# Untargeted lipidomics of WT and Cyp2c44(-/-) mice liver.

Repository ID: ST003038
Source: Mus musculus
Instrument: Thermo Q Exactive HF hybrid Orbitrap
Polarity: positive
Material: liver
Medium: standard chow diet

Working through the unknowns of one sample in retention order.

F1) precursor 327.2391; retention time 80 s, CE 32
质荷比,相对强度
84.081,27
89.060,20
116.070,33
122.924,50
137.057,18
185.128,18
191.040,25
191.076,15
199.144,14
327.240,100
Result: Small ions: 116.070 C5H10NO2+, 89.060 C4H9O2+, 84.081 C5H10N+. No formula scored well. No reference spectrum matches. The spectrum may be mixed.

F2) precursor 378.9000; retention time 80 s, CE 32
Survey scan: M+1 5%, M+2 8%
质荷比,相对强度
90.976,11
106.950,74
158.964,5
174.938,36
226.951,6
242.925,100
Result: Reads as inorganic or metal-containing ion. Estimated probability 0.80.

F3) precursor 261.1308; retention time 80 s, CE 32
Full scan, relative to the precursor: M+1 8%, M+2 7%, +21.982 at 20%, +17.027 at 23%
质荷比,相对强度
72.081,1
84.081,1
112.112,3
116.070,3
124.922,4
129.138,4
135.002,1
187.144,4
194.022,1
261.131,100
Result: Small ions: 129.138 C7H17N2+, 116.070 C5H10NO2+, 112.112 C7H14N+, 84.081 C5H10N+, 72.081 C4H10N+. No formula scored well. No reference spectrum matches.

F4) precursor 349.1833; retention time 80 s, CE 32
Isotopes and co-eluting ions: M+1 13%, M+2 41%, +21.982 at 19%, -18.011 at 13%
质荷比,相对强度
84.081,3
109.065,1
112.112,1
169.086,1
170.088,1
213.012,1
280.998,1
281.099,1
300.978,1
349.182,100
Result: Small ions: 112.112 C7H14N+, 84.081 C5H10N+. No formula scored well. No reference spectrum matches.

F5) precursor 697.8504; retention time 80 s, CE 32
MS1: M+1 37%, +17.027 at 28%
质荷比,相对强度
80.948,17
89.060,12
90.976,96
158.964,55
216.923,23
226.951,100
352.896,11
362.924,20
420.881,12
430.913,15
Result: Reads as inorganic or metal-containing ion. Estimated probability 0.80.

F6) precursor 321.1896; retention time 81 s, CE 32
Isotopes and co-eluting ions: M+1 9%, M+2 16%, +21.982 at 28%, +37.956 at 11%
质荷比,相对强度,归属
84.081,2,C5H10N+
155.117,3,C8H15N2O+
184.979,2,
220.142,3,C10H19N3NaO+
233.114,2,C12H18NaO3+
234.156,3,C11H21N3NaO+
236.029,2,
253.055,3,
289.163,3,C13H22N4NaO2+
321.189,100,C14H26N4NaO3+ (precursor)
Result: Tentative composition C14H26N4NaO3+. Estimated probability 0.53.

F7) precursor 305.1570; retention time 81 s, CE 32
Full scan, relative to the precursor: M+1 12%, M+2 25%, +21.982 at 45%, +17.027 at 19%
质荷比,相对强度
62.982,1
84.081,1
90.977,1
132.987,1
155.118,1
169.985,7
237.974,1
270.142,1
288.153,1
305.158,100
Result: Small ions: 155.118 C8H15N2O+, 84.081 C5H10N+. No formula scored well. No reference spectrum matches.

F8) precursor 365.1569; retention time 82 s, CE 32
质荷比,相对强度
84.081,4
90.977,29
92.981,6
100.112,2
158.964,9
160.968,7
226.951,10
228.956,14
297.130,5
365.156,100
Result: Small ions: 100.112 C6H14N+, 84.081 C5H10N+. No formula scored well. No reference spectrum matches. The spectrum may be mixed.
